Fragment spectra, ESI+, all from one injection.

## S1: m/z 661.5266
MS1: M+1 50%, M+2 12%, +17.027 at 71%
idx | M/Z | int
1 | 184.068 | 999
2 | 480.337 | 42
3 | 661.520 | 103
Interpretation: The ion is C36H74N2O6P+. Retention time: 3.0 min.

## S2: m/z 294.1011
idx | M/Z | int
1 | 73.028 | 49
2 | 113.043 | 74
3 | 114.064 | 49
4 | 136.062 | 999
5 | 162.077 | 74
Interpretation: No formula scored well. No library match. Retention time: 2.8 min.

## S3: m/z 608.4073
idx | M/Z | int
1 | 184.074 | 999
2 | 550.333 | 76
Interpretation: Likely the lipid LPC 26:5 (C34H60NO7P, [M+H-H2O]+). Retention time: 2.7 min.

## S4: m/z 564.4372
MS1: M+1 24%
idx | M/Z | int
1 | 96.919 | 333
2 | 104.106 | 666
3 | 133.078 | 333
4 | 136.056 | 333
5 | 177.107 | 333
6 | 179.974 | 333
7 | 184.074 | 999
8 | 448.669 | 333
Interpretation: Ion formula probably C30H63NO6P+. A better scan would help confirm this. Retention time: 2.9 min.

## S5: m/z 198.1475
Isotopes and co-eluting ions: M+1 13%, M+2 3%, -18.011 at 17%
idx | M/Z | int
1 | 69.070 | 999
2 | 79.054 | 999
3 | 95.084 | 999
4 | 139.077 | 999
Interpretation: Ion formula probably C11H20NO2+. Retention time: 2.6 min.

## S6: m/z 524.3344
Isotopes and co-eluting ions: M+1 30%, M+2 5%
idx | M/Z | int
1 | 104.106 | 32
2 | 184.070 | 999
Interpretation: The ion is C25H51NO8P+. A better scan would help confirm this. Retention time: 2.8 min.

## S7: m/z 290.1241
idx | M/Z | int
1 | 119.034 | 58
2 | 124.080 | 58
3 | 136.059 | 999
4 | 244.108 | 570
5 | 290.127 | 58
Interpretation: Ion formula probably C12H20NO7+. A better scan would help confirm this. Retention time: 2.8 min.

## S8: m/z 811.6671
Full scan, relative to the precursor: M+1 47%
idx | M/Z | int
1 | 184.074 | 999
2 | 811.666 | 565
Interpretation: Likely formula C47H91N2O6P ([M+H]+, ion C47H92N2O6P+). Retention time: 2.8 min.

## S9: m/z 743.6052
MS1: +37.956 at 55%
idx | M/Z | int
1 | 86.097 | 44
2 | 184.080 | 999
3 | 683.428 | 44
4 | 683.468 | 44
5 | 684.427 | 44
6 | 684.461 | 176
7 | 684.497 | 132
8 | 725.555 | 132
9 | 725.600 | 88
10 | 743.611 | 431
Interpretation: Ion formula probably C42H84N2O6P+. A better scan would help confirm this. Retention time: 2.9 min.

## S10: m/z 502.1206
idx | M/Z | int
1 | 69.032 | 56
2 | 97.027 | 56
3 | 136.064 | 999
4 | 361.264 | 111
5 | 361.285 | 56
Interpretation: Ranked ion formulas (unconfirmed): C31H21NO4P+, score 0.49. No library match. Retention time: 2.8 min.

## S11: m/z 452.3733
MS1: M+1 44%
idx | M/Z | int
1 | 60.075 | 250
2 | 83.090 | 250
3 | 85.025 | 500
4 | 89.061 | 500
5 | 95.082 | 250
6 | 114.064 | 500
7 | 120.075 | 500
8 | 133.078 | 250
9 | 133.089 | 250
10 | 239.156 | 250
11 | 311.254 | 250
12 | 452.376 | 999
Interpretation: Ion formula probably C27H50NO4+. Some main peaks are unassigned, so the spectrum may be mixed. Retention time: 2.7 min.

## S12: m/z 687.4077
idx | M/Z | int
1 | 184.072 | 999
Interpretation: Ranked ion formulas (unconfirmed): C32H64O13P+, score 0.14. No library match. The spectrum may be mixed. Retention time: 2.9 min.

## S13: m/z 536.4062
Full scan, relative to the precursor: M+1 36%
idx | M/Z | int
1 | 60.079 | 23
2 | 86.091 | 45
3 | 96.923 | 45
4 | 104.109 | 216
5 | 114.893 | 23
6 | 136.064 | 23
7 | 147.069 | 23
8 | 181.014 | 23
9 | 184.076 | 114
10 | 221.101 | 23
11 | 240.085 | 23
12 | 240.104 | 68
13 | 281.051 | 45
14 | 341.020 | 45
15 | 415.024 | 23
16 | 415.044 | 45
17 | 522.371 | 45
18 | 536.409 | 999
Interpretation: Ion formula probably C28H59NO6P+. Retention time: 2.9 min.

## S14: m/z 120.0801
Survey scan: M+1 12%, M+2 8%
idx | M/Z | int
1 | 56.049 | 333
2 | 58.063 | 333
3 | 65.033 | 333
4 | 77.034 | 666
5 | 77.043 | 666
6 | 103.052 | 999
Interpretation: Ion formula probably C8H10N+. Retention time: 3.0 min.

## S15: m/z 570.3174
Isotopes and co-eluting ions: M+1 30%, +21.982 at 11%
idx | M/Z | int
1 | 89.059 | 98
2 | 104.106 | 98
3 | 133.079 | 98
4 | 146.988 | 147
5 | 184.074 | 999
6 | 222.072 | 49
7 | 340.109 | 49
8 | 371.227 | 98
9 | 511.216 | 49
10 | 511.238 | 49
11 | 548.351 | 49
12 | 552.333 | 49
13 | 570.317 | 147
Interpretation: Low-mass fragments fit 104.106 C5H14NO+, 89.059 C4H9O2+. No formula scored well. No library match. Retention time: 2.8 min.

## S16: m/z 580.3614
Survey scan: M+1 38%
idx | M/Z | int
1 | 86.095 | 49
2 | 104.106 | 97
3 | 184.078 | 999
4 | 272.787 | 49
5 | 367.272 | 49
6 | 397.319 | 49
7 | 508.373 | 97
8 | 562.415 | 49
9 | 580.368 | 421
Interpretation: Ion formula probably C28H55NO9P+. This spectrum alone may not be enough to confirm it. Some main peaks are unassigned, so the spectrum may be mixed. Retention time: 2.8 min.

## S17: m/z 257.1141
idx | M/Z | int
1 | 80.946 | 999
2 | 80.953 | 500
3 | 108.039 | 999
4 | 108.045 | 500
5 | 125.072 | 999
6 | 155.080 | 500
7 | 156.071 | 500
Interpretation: Losses from the precursor: C5H8O4 to 125.072. Assigned ions: 155.080 C7H11N2O2+, 108.045 C6H6NO+. Ion formula probably C11H17N2O5+. Some main peaks are unassigned, so the spectrum may be mixed. The spectrum may be mixed. Retention time: 3.0 min.

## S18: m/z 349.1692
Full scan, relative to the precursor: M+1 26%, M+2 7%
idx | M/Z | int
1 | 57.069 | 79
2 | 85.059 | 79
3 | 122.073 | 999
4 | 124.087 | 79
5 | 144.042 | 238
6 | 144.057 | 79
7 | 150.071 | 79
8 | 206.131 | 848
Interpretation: Low-mass fragments fit 57.069 C4H9+. Ranked ion formulas (unconfirmed): C17H25N4O2S+, score 0.20. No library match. Retention time: 3.1 min.

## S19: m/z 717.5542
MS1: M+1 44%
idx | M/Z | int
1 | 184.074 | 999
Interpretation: Likely formula C39H77N2O7P ([M+H]+, ion C39H78N2O7P+). Retention time: 3.1 min.

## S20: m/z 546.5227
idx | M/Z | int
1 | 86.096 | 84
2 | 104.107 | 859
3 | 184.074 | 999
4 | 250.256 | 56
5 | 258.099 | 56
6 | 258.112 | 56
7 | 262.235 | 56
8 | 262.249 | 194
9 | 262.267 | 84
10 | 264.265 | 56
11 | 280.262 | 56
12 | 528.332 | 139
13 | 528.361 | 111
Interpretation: Low-mass fragments fit 104.107 C5H14NO+, 86.096 C5H12N+. Ranked ion formulas (unconfirmed): C36H68NO2+, score 0.75. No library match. The spectrum may be mixed. Retention time: 3.0 min.

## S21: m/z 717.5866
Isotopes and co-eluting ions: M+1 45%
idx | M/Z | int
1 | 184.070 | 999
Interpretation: The ion is C40H82N2O6P+. Retention time: 2.9 min.

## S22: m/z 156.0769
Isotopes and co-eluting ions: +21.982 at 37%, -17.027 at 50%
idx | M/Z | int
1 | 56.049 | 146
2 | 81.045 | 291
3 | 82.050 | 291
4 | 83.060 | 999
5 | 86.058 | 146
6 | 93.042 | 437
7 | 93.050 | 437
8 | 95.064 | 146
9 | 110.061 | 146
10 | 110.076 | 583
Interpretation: Losses from the precursor: C2H5NO2 to 81.045. Ion formula probably C4H15NO3P+. May be an in-source fragment. Some main peaks are unassigned, so the spectrum may be mixed. Retention time: 3.0 min.

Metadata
Organism: Homo sapiens
Acquired on: ABI Sciex 6600 TripleTOF
Run details: genotype: wild type; material: Cultured cells; strain: PLC/PRF/5 (PLC) hepatocellular carcinoma cell line; chromatography: HILIC; ACQUITY UPLC BEH Amide (100 x 2.1mm,1.7um)
Data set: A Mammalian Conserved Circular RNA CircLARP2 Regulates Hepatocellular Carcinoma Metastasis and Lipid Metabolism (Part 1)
